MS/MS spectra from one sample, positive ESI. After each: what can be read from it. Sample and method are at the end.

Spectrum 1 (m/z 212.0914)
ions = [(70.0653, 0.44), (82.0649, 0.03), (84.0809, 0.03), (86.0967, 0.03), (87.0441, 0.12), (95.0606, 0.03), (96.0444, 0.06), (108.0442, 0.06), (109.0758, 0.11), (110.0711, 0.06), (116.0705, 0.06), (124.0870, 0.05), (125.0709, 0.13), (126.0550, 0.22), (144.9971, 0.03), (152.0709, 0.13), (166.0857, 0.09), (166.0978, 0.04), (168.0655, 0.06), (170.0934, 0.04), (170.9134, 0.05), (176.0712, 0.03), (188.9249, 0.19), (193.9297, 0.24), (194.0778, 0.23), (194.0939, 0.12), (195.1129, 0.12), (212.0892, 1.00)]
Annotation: Mass differences fit CH2O2 to 166.0857, C2H4O2 to 152.0709. Low-mass fragments fit 168.0655 C8H10NO3+, 166.0978 C8H12N3O+, 152.0709 C8H10NO2+, 126.0550 C6H8NO2+, 116.0705 C5H10NO2+, 110.0711 C5H8N3+, 109.0758 C6H9N2+, 108.0442 C6H6NO+, 96.0444 C5H6NO+, 95.0606 C5H7N2+, 87.0441 C4H7O2+, 86.0967 C5H12N+, 84.0809 C5H10N+, 82.0649 C5H8N+, 70.0653 C4H8N+. Eluted at 21 s.

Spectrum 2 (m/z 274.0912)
ions = [(56.9652, 0.06), (68.0500, 0.07, "C4H6N+"), (70.0656, 0.30, "C4H8N+"), (72.0814, 0.09, "C4H10N+"), (81.0336, 0.08, "C5H5O+"), (83.0495, 0.07, "C5H7O+"), (84.0811, 0.34, "C5H10N+"), (97.9728, 0.07), (101.0334, 0.08), (101.0597, 0.08, "C5H9O2+"), (112.9932, 0.07), (112.9998, 0.54), (114.0664, 0.15), (121.0288, 0.40, "C7H5O2+"), (130.0861, 0.09, "C6H12NO2+"), (146.0916, 0.09), (156.9812, 0.08), (159.0277, 1.00, "C6H7O5+"), (164.1359, 0.07), (167.0346, 0.09, "C8H7O4+"), (174.9908, 0.49), (175.1199, 0.13), (184.1557, 0.07), (193.0031, 0.37), (197.0448, 0.11, "C9H9O5+"), (214.0704, 0.10, "C9H12NO5+"), (257.9360, 0.07), (274.0921, 0.17, "C11H16NO7+ precursor")]
Annotation: Tentatively N-acetylneuraminate, CC(=O)NC1C(O)CC(O)(C(=O)O)OC1C(O)C(O)CO or a related isomer (C11H19NO9, [M+H-2H2O]+). This scan alone may not settle the call. (p = 0.56). Eluted at 21 s.
Candidates, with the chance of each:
  N-acetylneuraminate, CC(=O)NC1C(O)CC(O)(C(=O)O)OC1C(O)C(O)CO as [M+H-2H2O]+ (0.41)
  5-N-Acetyl-2-deoxy-2,3-didehydro-neuraminic acid, CC(=O)NC1C(O)C=C(C(=O)O)OC1C(O)C(O)CO as [M+H-H2O]+ (0.17)
  N-acetyl-2,7-anhydro-alpha-neuraminic acid, CC(=O)NC1C(O)CC2(C(=O)O)OC(C(O)CO)C1O2 as [M+H-H2O]+ (0.03)
  Aceneuramic acid, CC(=O)NC(C(O)CC(=O)C(=O)O)C(O)C(O)C(O)CO as [M+H-2H2O]+ (0.03)
  CC(=O)NC1C2CC(O)(OC1C(O)C(O)CO)C(=O)O2 as [M+H-H2O]+ (0.03)
  something else (0.33)

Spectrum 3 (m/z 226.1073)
ions = [(55.0547, 0.17, "C4H7+"), (59.0494, 0.03), (70.0654, 0.10, "C4H8N+"), (83.0494, 0.11, "C5H7O+"), (84.0445, 0.05, "C4H6NO+"), (84.0809, 0.25, "C5H10N+"), (96.0445, 0.10, "C5H6NO+"), (97.0287, 0.03, "C5H5O2+"), (101.0050, 0.02), (101.0596, 0.42, "C5H9O2+"), (108.0441, 0.18, "C6H6NO+"), (110.0713, 0.15), (116.0698, 0.04, "C5H10NO2+"), (120.0813, 0.03), (126.0548, 0.73, "C6H8NO2+"), (129.0670, 0.05), (140.0345, 0.04, "C6H6NO3+"), (156.0768, 0.16), (157.0606, 0.30), (159.1152, 0.03), (172.9516, 0.06), (182.0818, 0.04, "C9H12NO3+"), (184.0966, 0.03, "C9H14NO3+"), (208.0960, 0.22, "C11H14NO3+"), (209.0932, 0.05), (209.1277, 0.05), (210.0746, 0.03), (226.1065, 1.00, "C11H16NO4+ precursor")]
Annotation: C11H16NO4+; most likely C11H15NO4 as [M+H]+. No structure assigned. (p = 0.80). Eluted at 22 s.

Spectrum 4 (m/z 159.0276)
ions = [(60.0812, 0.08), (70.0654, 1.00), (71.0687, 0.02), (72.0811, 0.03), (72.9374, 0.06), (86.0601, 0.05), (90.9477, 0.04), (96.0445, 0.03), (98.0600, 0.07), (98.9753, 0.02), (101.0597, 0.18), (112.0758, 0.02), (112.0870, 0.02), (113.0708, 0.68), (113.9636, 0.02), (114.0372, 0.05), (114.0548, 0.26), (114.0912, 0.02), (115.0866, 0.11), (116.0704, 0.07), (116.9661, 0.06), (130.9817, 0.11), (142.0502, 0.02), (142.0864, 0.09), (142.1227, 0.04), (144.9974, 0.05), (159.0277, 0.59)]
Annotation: Ion formula probably C5H4N4NaO+. Possibly formed in the source. Some main peaks are unassigned, so the spectrum may be mixed. Eluted at 22 s.

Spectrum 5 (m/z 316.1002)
ions = [(70.0656, 0.22, "C4H8N+"), (84.0812, 0.10, "C5H10N+"), (91.0927, 0.04), (114.0666, 0.07), (121.0284, 0.05, "C7H5O2+"), (128.0713, 0.05, "C6H10NO2+"), (129.1024, 0.06), (130.0862, 0.05, "C6H12NO2+"), (169.1327, 0.09), (177.1236, 0.06), (225.1269, 0.06), (226.0691, 0.08, "C8H13NNaO5+"), (244.0798, 0.18, "C8H15NNaO6+"), (251.7487, 0.05), (316.1006, 1.00, "C11H19NNaO8+ precursor")]
Annotation: [M+Na]+ of C11H19NO8, probably N-Acetylmuramic Acid, CC(=O)NC1C(O)OC(CO)C(O)C1OC(C)C(=O)O. Class: Organooxygen compounds. (p = 0.74). Eluted at 22 s.
Candidates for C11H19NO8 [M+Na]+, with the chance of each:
  N-Acetylmuramic Acid, CC(=O)NC1C(O)OC(CO)C(O)C1OC(C)C(=O)O (0.85)
  something else (0.15)

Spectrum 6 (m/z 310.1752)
ions = [(70.0654, 0.89, "C4H8N+"), (84.0808, 0.11, "C5H10N+"), (89.0766, 0.02), (98.0600, 0.17, "C5H8NO+"), (116.0703, 0.24, "C5H10NO2+"), (126.0551, 0.23, "C6H8NO2+"), (130.0863, 0.04, "C6H12NO2+"), (156.9068, 0.03), (167.1184, 0.04), (195.1126, 0.12, "C10H15N2O2+"), (213.1230, 1.00, "C10H17N2O3+"), (214.1242, 0.04), (261.0835, 0.03), (310.1756, 0.42, "C15H24N3O4+ precursor")]
Annotation: Likely Pro-Pro-Pro, O=C(O)C1CCCN1C(=O)C1CCCN1C(=O)C1CCCN1 or a close isomer (C15H23N3O4, [M+H]+). (p = 0.79). Eluted at 23 s.
Candidates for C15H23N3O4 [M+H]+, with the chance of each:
  Pro-Pro-Pro, O=C(O)C1CCCN1C(=O)C1CCCN1C(=O)C1CCCN1 (0.79)
  something else (0.21)

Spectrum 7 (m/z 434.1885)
ions = [(57.0702, 0.03, "C4H9+"), (70.0656, 0.06, "C4H8N+"), (72.0810, 0.25, "C4H10N+"), (84.0810, 0.05, "C5H10N+"), (112.0391, 0.05, "C5H6NO2+"), (112.1121, 0.04, "C7H14N+"), (120.8847, 0.03), (127.0867, 0.15, "C6H11N2O+"), (159.0590, 0.05, "C6H11N2OS+"), (169.0970, 0.45, "C8H13N2O2+"), (183.1129, 0.05, "C9H15N2O2+"), (201.0690, 0.27), (235.0576, 0.03), (240.1712, 0.04, "C12H22N3O2+"), (272.1418, 0.04, "C12H22N3O2S+"), (306.1295, 0.04, "C12H24N3O2S2+"), (323.1587, 0.12), (374.1688, 0.03), (392.1788, 0.03, "C15H30N5O3S2+"), (416.1803, 0.06), (434.1893, 1.00, "C17H32N5O4S2+ precursor")]
Annotation: C17H32N5O4S2+; most likely C17H31N5O4S2 as [M+H]+. No structure assigned. (p = 0.85). Eluted at 24 s.

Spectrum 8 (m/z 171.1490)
ions = [(55.0547, 0.08, "C4H7+"), (58.9588, 0.04), (70.0655, 0.08, "C4H8N+"), (72.0446, 0.68, "C3H6NO+"), (72.0811, 0.12, "C4H10N+"), (83.0856, 0.27, "C6H11+"), (84.0807, 0.05, "C5H10N+"), (86.0960, 0.07, "C5H12N+"), (89.0709, 0.98, "C3H9N2O+"), (89.9398, 0.11), (118.9834, 0.05), (125.9606, 0.07), (130.9663, 0.12), (148.0187, 0.05), (148.9773, 0.38), (171.1489, 1.00, "C9H19N2O+ precursor")]
Annotation: C9H19N2O+; most likely C9H18N2O as [M+H]+. No structure assigned. (p = 0.88). Eluted at 24 s.
Candidates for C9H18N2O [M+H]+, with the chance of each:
  3-Cyclohexyl-1,1-dimethylurea, CN(C)C(=O)NC1CCCCC1 (0.27)
  something else (0.73)

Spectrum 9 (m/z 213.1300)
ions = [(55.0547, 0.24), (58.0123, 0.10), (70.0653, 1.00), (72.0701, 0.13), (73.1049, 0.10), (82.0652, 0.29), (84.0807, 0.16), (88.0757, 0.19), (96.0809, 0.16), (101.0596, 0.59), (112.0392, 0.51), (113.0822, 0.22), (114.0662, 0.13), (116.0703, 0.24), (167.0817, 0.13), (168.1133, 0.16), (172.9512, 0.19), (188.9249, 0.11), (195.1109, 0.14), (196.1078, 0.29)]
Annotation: Low-mass fragments fit 116.0703 C5H10NO2+. Eluted at 25 s.

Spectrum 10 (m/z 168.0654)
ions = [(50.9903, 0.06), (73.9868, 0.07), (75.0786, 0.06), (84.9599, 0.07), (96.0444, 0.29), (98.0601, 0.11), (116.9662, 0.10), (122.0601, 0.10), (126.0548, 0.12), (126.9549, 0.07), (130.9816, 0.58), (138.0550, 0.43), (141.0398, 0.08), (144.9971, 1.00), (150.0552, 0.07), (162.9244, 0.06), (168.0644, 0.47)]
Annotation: Ion formula probably C8H10NO3+. Eluted at 25 s.

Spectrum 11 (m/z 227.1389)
ions = [(57.0382, 0.03), (69.0339, 0.03), (70.0654, 0.06, "C4H8N+"), (80.0498, 0.03), (84.0809, 0.05, "C5H10N+"), (86.0601, 0.06, "C4H8NO+"), (88.9443, 0.03), (97.0283, 0.15, "C5H5O2+"), (101.0596, 0.03), (110.0714, 0.07), (114.0548, 0.04, "C5H8NO2+"), (116.0705, 0.04, "C5H10NO2+"), (126.0552, 0.05, "C6H8NO2+"), (129.0658, 0.12, "C5H9N2O2+"), (132.0770, 0.04), (157.0607, 1.00, "C6H9N2O3+"), (157.1006, 0.03), (158.0616, 0.03), (209.1274, 0.04, "C11H17N2O2+"), (227.1395, 0.20, "C11H19N2O3+ precursor")]
Annotation: [M+H]+ of C11H18N2O3; best candidate, uncertain: pentobarbital, CCCC(C)C1(CC)C(=O)NC(=O)NC1=O. (p = 0.54). Eluted at 27 s.
Candidates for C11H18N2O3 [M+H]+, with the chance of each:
  pentobarbital, CCCC(C)C1(CC)C(=O)NC(=O)NC1=O (0.54)
  5-ethyl-5-pentan-3-yl-1,3-diazinane-2,4,6-trione, CCC(CC)C1(CC)C(=O)NC(=O)NC1=O (0.06)
  Amobarbital, CCC1(CCC(C)C)C(=O)N=C(O)NC1=O (0.06)
  5-ethyl-1-pentan-2-yl-1,3-diazinane-2,4,6-trione, CCCC(C)N1C(=O)NC(=O)C(CC)C1=O (0.05)
  something else (0.29)

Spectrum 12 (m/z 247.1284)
ions = [(67.0352, 0.05), (72.0810, 1.00, "C4H10N+"), (72.9831, 0.05), (84.0444, 0.52, "C4H6NO+"), (86.0964, 0.11, "C5H12N+"), (118.0863, 0.59, "C5H12NO2+"), (130.0503, 0.14, "C5H8NO3+"), (184.0969, 0.34, "C9H14NO3+"), (200.1281, 0.25), (228.1234, 0.10), (230.1029, 0.11, "C10H16NO5+")]
Annotation: [M+H]+ of C10H18N2O5; best candidate, uncertain: gamma-glutamylvaline, CC(C)C(NC(=O)CCC(N)C(=O)O)C(=O)O. Class: Carboxylic acids and derivatives. (p = 0.69). Eluted at 27 s.
Candidates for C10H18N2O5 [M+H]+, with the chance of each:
  gamma-glutamylvaline, CC(C)C(NC(=O)CCC(N)C(=O)O)C(=O)O (0.69)
  2-amino-5-[[(1S)-1-carboxybutyl]amino]-5-oxopentanoic acid, CCCC(NC(=O)CCC(N)C(=O)O)C(=O)O (0.04)
  something else (0.27)

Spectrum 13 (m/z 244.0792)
ions = [(67.0967, 0.02), (70.0654, 0.05, "C4H8N+"), (84.0810, 0.03, "C5H10N+"), (86.0682, 0.02), (100.0755, 0.04, "C5H10NO+"), (185.0432, 0.05), (194.8952, 0.03), (226.0694, 0.11, "C8H13NNaO5+"), (244.0793, 1.00, "C8H15NNaO6+ precursor")]
Annotation: Tentatively N-acetylglucosamine, CC(=O)NC1C(O)OC(CO)C(O)C1O or a related isomer (C8H15NO6, [M+Na]+). This scan alone may not settle the call. (p = 0.50). Eluted at 28 s.
Candidates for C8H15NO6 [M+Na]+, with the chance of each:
  N-acetylglucosamine, CC(=O)NC1C(O)OC(CO)C(O)C1O (0.31)
  N-Acetyl-D-Mannosamine, CC(=O)NC(C=O)C(O)C(O)C(O)CO (0.17)
  something else (0.52)

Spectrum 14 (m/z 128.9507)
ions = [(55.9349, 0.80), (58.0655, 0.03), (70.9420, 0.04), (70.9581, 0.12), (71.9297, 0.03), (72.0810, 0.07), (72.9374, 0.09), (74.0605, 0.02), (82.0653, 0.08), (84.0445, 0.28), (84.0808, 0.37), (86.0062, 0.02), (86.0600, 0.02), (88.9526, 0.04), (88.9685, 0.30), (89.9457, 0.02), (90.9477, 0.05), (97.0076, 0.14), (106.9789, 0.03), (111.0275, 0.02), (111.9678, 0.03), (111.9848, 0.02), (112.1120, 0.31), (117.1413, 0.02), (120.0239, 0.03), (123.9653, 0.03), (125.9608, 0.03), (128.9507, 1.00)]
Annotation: Reads as inorganic or metal-containing ion. (p = 0.80). Eluted at 28 s.

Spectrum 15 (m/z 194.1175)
ions = [(58.0656, 0.19, "C3H8N+"), (107.0489, 0.02), (135.0439, 0.61, "C8H7O2+"), (136.0475, 0.02), (166.0726, 0.04), (170.9138, 0.02), (188.9238, 0.10), (194.1175, 1.00, "C11H16NO2+ precursor")]
Annotation: [M]+ of C11H16NO2; best candidate, uncertain: (4-carboxyphenyl)methyl-trimethylazanium, C[N+](C)(C)Cc1ccc(C(=O)O)cc1. (p = 0.56). Eluted at 28 s.
Candidates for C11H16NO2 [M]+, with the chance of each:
  (4-carboxyphenyl)methyl-trimethylazanium, C[N+](C)(C)Cc1ccc(C(=O)O)cc1 (0.56)
  (3-carboxyphenyl)methyl-trimethylazanium, C[N+](C)(C)Cc1cccc(C(=O)O)c1 (0.06)
  something else (0.38)

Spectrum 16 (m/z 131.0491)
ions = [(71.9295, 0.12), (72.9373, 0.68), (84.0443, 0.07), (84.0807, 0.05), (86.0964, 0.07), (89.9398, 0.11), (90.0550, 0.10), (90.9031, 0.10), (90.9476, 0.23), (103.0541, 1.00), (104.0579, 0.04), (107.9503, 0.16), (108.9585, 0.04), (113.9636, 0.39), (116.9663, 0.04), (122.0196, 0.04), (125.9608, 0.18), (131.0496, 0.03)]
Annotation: Ion formula C9H7O+; adduct and structure open. Some main peaks are unassigned, so the spectrum may be mixed. Eluted at 30 s.

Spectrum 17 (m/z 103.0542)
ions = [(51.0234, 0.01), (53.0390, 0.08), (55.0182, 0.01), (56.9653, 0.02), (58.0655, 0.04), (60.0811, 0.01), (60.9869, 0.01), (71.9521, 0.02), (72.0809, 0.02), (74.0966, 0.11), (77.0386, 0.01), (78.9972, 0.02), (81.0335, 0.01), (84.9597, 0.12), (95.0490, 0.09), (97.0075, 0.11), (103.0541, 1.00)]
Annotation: Ion formula C8H7+; adduct and structure open. This scan alone may not settle the call. Eluted at 30 s.

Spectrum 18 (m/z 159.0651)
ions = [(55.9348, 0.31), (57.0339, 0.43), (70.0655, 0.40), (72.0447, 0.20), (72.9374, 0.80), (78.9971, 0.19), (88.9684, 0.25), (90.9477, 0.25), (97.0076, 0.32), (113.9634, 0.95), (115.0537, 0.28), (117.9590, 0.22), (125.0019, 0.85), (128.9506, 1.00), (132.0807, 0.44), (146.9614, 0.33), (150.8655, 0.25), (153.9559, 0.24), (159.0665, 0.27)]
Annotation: Low-mass fragments fit 57.0339 C3H5O+. Eluted at 30 s.

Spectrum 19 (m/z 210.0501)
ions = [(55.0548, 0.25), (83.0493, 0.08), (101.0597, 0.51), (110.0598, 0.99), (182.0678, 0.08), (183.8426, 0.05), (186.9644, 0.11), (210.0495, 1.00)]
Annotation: Low-mass fragments fit 110.0598 C6H8NO+, 83.0493 C5H7O+. Eluted at 31 s.

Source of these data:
Source: Rattus norvegicus
Instrument: Q Exactive
Preparation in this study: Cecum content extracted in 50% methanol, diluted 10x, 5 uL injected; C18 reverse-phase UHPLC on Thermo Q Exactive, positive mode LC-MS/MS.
This injection: extract: 50% MeOH; method: C18 reverse phase, positive mode, Q Exactive; material: cecum; setting: site MI
Title: CMI - SEED - Cecum Metabolomics
Tags: rat, cecum, SEED, CMI
MassIVE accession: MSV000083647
